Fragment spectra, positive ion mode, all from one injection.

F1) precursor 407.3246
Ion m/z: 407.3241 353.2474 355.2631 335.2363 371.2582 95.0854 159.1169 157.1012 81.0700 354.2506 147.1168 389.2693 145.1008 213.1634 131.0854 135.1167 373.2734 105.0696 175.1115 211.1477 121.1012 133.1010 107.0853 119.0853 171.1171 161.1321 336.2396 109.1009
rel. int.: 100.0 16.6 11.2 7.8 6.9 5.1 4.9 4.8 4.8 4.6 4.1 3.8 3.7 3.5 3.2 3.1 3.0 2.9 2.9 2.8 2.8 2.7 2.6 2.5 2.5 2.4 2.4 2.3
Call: Low-mass fragments fit 171.1171 C13H15+, 161.1321 C12H17+, 159.1169 C12H15+, 157.1012 C12H13+, 147.1168 C11H15+, 145.1008 C11H13+, 135.1167 C10H15+, 133.1010 C10H13+, 131.0854 C10H11+, 121.1012 C9H13+, 119.0853 C9H11+, 109.1009 C8H13+, 107.0853 C8H11+, 105.0696 C8H9+, 95.0854 C7H11+, 81.0700 C6H9+. Formula: undetermined. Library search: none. Elutes at 4.2 min.

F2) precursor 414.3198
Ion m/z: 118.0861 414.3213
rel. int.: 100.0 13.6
ann: [C5H12NO2+] [C23H44NO5+ precursor]
Call: C23H44NO5+; most likely C23H43NO5 as [M+H]+. No structure assigned. A better scan would help confirm this. (p = 0.76). Elutes at 4.2 min.
Chance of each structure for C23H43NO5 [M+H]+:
- 18-[[(1S)-1-carboxybutyl]amino]-18-oxooctadecanoic acid, CCCC(NC(=O)CCCCCCCCCCCCCCCCC(=O)O)C(=O)O (0.15)
- CC(C)C(NC(=O)CCCCCCCCCCCCCCCCC(=O)O)C(=O)O (in silico) (0.04)
- none of these (0.81)

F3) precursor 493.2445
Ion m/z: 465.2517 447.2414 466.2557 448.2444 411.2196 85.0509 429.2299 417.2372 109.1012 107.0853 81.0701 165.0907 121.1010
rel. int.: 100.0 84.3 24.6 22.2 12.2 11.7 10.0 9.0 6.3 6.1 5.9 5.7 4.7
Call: Losses from the precursor: CO to 465.2517, CH2O2 to 447.2414. Low-mass fragments fit 109.1012 C8H13+, 107.0853 C8H11+, 81.0701 C6H9+. Ranked ion formulas (unconfirmed): C27H33N4O5+, score 0.11. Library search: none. Elutes at 4.3 min.

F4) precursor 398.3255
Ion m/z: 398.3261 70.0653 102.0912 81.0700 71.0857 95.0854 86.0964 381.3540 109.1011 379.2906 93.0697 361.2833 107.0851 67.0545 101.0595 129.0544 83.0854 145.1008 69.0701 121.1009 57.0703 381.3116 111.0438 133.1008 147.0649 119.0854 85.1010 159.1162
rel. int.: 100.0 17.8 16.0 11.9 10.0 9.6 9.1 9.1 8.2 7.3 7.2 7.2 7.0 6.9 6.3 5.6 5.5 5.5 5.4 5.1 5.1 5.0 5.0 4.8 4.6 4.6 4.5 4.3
ann: [C23H44NO4+ precursor] [C4H8N+] [C5H12NO+] [C6H9+] [C5H11+] [C7H11+] [C5H12N+] - [C8H13+] - [C7H9+] - [C8H11+] [C5H7+] [C5H9O2+] [C6H9O3+] [C6H11+] [C11H13+] [C5H9+] [C9H13+] [C4H9+] - [C6H7O2+] [C10H13+] [C6H11O4+] [C9H11+] [C6H13+] [C12H15+]
Call: Ion formula C23H44NO4+; adduct and structure open. A better scan would help confirm this. (p = 0.91). Elutes at 4.3 min.

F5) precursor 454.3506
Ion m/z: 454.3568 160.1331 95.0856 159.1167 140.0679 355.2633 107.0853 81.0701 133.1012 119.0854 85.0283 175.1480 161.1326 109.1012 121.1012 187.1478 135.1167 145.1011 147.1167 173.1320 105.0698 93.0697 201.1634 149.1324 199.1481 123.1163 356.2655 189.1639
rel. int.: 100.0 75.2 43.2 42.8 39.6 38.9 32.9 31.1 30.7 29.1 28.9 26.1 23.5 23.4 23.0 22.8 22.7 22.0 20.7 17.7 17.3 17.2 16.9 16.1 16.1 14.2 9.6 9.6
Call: Ranked ion formulas (unconfirmed): C26H48NO5+, score 0.78. Assuming C26H48NO5+: main product ions: 355.2633 C24H35O2+, 201.1634 C15H21+, 199.1481 C15H19+, 189.1639 C14H21+, 187.1478 C14H19+, 175.1480 C13H19+, 173.1320 C13H17+, 161.1326 C12H17+, 160.1331 C8H18NO2+, 159.1167 C12H15+, 149.1324 C11H17+, 147.1167 C11H15+, 145.1011 C11H13+, 135.1167 C10H15+, 133.1012 C10H13+, 123.1163 C9H15+, 121.1012 C9H13+, 119.0854 C9H11+, 109.1012 C8H13+, 107.0853 C8H11+, 105.0698 C8H9+, 95.0856 C7H11+, 93.0697 C7H9+, 85.0283 C4H5O2+, 81.0701 C6H9+. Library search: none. Elutes at 4.3 min.

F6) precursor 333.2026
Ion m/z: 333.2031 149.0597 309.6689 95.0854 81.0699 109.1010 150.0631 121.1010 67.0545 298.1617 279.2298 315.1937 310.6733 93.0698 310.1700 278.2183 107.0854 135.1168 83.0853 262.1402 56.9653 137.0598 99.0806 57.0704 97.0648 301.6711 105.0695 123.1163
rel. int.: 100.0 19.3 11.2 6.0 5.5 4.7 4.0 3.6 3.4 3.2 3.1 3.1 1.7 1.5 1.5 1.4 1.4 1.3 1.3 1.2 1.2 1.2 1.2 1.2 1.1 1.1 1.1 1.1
ann: [C18H30NaO4+ precursor] [C9H9O2+] - [C7H11+] [C6H9+] [C8H13+] - [C9H13+] [C5H7+] - - [C18H28NaO3+ (H2O lost)] - [C7H9+] - - [C8H11+] [C10H15+] [C6H11+] - - [C8H9O2+] [C6H11O+] [C4H9+] [C6H9O+] - [C8H9+] [C9H15+]
Call: C18H30NaO4+; most likely C18H30O4 as [M+Na]+. No structure assigned. (p = 0.73). Elutes at 4.4 min.

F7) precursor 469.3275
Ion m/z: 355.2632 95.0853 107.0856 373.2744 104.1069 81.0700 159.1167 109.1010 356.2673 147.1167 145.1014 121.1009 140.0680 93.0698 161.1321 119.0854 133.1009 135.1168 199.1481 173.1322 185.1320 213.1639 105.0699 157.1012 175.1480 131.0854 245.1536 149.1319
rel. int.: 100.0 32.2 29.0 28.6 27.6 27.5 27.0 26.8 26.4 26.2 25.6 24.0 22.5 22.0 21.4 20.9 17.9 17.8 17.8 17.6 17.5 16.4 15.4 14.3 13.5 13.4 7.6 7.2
ann: [C24H35O2+] [C7H11+] [C8H11+] [C24H37O3+ (C6H8O lost)] - [C6H9+] [C12H15+] [C8H13+] - [C11H15+] [C11H13+] [C9H13+] - [C7H9+] [C12H17+] [C9H11+] [C10H13+] [C10H15+] [C15H19+] [C13H17+] [C14H17+] [C16H21+] [C8H9+] [C12H13+] [C13H19+] [C10H11+] [C16H21O2+] [C11H17+]
Call: Best ion formula, uncertain: C30H45O4+. A better scan would help confirm this. (p = 0.88). Elutes at 4.4 min.

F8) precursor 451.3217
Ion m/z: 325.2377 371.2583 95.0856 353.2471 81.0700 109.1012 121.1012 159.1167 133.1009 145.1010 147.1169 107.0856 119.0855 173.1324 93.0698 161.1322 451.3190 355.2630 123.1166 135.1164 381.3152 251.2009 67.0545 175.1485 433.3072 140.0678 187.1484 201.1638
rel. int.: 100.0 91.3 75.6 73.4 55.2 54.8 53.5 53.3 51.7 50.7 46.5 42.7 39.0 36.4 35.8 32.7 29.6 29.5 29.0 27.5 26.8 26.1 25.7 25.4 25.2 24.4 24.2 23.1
ann: - [C24H35O3+ (C6H8 lost)] [C7H11+] [C24H33O2+ (C6H10O lost)] [C6H9+] [C8H13+] [C9H13+] [C12H15+] [C10H13+] [C11H13+] [C11H15+] [C8H11+] [C9H11+] [C13H17+] [C7H9+] [C12H17+] [C30H43O3+ precursor] [C24H35O2+ (C6H8O lost)] [C9H15+] [C10H15+] [C27H41O+ (C3H2O2 lost)] [C16H27O2+] [C5H7+] [C13H19+] [C30H41O2+ (H2O lost)] - [C14H19+] [C15H21+]
Call: Ion formula C30H43O3+; adduct and structure open. (p = 1.00). Elutes at 4.1 min.

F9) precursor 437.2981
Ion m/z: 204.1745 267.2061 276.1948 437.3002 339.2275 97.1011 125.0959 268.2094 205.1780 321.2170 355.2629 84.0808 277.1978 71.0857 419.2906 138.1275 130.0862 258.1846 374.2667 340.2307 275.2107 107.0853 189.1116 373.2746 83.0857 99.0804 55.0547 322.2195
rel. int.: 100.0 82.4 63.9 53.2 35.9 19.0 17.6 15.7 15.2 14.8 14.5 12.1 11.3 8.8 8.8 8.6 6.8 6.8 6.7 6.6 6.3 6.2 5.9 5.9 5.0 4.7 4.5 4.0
ann: [C14H22N+] [C15H27N2O2+] [C17H26NO2+] [C24H41N2O5+ precursor] [C18H31N2O4+ (C6H10O lost)] [C7H13+] [C8H13O+] - - [C18H29N2O3+] - [C5H10N+] - [C5H11+] [C24H39N2O4+ (H2O lost)] [C9H16N+] [C6H12NO2+] [C17H24NO+] [C23H36NO3+ (CH5NO2 lost)] - [C17H27N2O+] [C8H11+] [C9H17O4+] - [C6H11+] [C6H11O+] [C4H7+] -
Call: Best ion formula, uncertain: C24H41N2O5+. (p = 0.64). Elutes at 4.3 min.

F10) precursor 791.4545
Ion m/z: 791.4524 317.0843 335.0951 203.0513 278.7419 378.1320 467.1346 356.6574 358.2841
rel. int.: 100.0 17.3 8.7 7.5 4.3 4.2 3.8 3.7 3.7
ann: [C41H68NaO13+ precursor] [C11H18NaO9+] - [C6H12NaO6+] - [C19H22O8+•] - - -
Call: Best ion formula, uncertain: C41H68NaO13+. Class: Prenol lipids. (p = 0.87). Elutes at 4.1 min.
Chance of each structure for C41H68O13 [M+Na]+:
- CC1(C)CC2C3=CCC4C5(C)CCC(O)C(C)(CO)C5CCC4(C)C3(C)CCC2(C)C(OC2OCC(O)C(OC3OC(CO)C(O)C(O)C3O)C2O)C1O (0.09)
- CC(C)=CCCC(C)(O)C1C(=O)CC2(C)C1CCC1C3(CO)CCC(OC4OC(CO)C(O)C(O)C4OC4OCC(O)C(O)C4O)C(C)(C)C3CCC12C (0.05)
- CC(C)=CCCC(C)(O)C1C(=O)CC2(C)C1CCC1C3(CO)CCC(OC4OC(COC5OCC(O)C(O)C5O)C(O)C(O)C4O)C(C)(C)C3CCC12C (0.04)
- none of these (0.82)

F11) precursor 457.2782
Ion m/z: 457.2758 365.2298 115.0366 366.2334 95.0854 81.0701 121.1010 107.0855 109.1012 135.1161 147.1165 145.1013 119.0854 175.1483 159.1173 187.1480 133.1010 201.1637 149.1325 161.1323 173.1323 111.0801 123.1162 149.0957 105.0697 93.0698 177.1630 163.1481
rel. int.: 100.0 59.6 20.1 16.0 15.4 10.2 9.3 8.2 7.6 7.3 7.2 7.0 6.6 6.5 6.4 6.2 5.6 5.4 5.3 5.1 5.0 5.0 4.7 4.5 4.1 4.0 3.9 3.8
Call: Low-mass fragments fit 173.1323 C13H17+, 163.1481 C12H19+, 161.1323 C12H17+, 159.1173 C12H15+, 149.1325 C11H17+, 147.1165 C11H15+, 145.1013 C11H13+, 135.1161 C10H15+, 133.1010 C10H13+, 123.1162 C9H15+, 121.1010 C9H13+, 119.0854 C9H11+, 109.1012 C8H13+, 107.0855 C8H11+, 105.0697 C8H9+, 95.0854 C7H11+, 93.0698 C7H9+, 81.0701 C6H9+. Formula: undetermined. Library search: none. Elutes at 4.1 min.

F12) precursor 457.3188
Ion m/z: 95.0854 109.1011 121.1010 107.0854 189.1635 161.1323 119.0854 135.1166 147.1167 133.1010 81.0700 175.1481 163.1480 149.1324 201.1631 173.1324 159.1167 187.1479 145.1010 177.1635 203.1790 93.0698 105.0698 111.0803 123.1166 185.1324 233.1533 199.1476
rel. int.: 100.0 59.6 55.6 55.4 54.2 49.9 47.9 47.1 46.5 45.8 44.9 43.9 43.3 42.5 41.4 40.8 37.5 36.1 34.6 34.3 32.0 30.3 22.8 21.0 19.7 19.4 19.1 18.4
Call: Low-mass fragments fit 173.1324 C13H17+, 163.1480 C12H19+, 161.1323 C12H17+, 159.1167 C12H15+, 149.1324 C11H17+, 147.1167 C11H15+, 145.1010 C11H13+, 135.1166 C10H15+, 133.1010 C10H13+, 123.1166 C9H15+, 121.1010 C9H13+, 119.0854 C9H11+, 109.1011 C8H13+, 107.0854 C8H11+, 105.0698 C8H9+, 95.0854 C7H11+, 93.0698 C7H9+, 81.0700 C6H9+. Ranked ion formulas (unconfirmed): C31H41N2O+, score 0.09; C24H46N2O4P+, score 0.08. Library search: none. Elutes at 4.4 min.

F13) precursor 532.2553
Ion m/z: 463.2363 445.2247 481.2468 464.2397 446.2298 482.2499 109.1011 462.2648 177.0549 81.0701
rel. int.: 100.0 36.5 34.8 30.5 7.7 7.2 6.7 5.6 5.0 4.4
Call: Low-mass fragments fit 109.1011 C8H13+. Ranked ion formulas (unconfirmed): C28H38NO9+, score 0.12. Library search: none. Elutes at 4.3 min.

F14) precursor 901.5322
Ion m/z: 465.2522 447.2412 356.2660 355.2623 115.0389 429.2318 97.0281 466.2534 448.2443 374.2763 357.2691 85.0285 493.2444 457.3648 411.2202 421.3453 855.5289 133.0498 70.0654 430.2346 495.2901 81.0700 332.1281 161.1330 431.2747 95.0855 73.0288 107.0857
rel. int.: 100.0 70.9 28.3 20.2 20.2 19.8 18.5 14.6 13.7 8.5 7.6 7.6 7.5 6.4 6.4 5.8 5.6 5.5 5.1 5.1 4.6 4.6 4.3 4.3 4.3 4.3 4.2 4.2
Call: Low-mass fragments fit 115.0389 C5H7O3+, 85.0285 C4H5O2+, 70.0654 C4H8N+. Formula: undetermined. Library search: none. Elutes at 4.0 min.

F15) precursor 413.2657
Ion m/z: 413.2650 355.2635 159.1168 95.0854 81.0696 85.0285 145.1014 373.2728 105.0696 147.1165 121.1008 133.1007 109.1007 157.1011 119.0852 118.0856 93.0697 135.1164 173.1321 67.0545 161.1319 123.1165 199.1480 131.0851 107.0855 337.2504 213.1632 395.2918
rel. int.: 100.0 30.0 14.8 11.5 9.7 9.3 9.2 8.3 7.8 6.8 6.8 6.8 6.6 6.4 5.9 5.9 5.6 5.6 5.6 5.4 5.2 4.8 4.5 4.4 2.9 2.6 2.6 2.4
ann: [C24H38NaO4+ precursor] [C24H35O2+ (H3NaO2 lost)] [C12H15+] [C7H11+] [C6H9+] [C4H5O2+] [C11H13+] - [C8H9+] [C11H15+] [C9H13+] [C10H13+] [C8H13+] [C12H13+] [C9H11+] - [C7H9+] [C10H15+] [C13H17+] [C5H7+] [C12H17+] [C9H15+] [C15H19+] [C10H11+] [C8H11+] - [C16H21+] -
Call: C24H38NaO4+; most likely C24H38O4 as [M+Na]+. No structure assigned. Class: Steroids and steroid derivatives. (p = 0.95). Elutes at 4.1 min.
Chance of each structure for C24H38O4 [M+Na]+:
- Apocholic acid, CC(CCC(=O)O)C1CCC2=C3CCC4CC(O)CCC4(C)C3CC(O)C21C (0.21)
- 3a,7k-chenodeoxy-cholic-acid, CC(CCC(=O)O)C1CCC2C3C(=O)CC4CC(O)CCC4(C)C3CCC12C (0.19)
- 6beta-Hydroxy-3-oxo-5beta-cholan-24-oic Acid, CC(CCC(=O)O)C1CCC2C3CC(O)C4CC(=O)CCC4(C)C3CCC12C (0.06)
- 3beta-Hydroxy-11-oxo-5beta-cholan-24-oic Acid, CC(CCC(=O)O)C1CCC2C3CCC4CC(O)CCC4(C)C3C(=O)CC12C (0.06)
- none of these (0.48)

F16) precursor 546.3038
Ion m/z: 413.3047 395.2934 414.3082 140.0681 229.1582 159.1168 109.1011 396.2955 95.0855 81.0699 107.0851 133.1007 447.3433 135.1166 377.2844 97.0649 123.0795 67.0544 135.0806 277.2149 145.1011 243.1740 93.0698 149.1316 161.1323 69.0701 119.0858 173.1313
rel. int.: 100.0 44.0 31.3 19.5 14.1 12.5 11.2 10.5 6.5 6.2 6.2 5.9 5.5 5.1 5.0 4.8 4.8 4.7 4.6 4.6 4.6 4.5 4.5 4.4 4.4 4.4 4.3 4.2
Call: Low-mass fragments fit 159.1168 C12H15+, 135.1166 C10H15+, 133.1007 C10H13+, 109.1011 C8H13+, 107.0851 C8H11+, 95.0855 C7H11+, 81.0699 C6H9+. Ranked ion formulas (unconfirmed): C28H45NNaO8+, score 0.14. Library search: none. Elutes at 4.2 min.

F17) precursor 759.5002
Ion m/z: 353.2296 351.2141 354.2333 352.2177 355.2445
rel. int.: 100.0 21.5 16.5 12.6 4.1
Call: Ranked ion formulas (unconfirmed): C42H72NaO10+, score 0.15. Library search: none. Elutes at 4.0 min.

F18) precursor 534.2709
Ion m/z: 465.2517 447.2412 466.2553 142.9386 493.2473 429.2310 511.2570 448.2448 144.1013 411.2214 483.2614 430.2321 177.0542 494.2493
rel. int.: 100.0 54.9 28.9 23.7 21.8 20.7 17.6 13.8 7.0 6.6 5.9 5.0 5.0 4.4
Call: Ranked ion formulas (unconfirmed): C25H44NO9S+, score 0.17. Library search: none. Elutes at 4.1 min.

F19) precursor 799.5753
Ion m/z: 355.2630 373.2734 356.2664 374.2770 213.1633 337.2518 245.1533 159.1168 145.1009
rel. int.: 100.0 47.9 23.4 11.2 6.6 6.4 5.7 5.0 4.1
ann: [C24H35O2+] [C24H37O3+] - - [C16H21+] [C24H33O+] [C16H21O2+] [C12H15+] [C11H13+]
Call: Best ion formula, uncertain: C48H79O9+. Another ion of the same compound would help confirm this. (p = 0.80). Elutes at 4.3 min.

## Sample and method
Source: Mus musculus
MS platform: Q Exactive
Sample: material: feces; strain: C57BL/6N; method: C18 UHPLC, Q Exactive, positive mode
Dataset: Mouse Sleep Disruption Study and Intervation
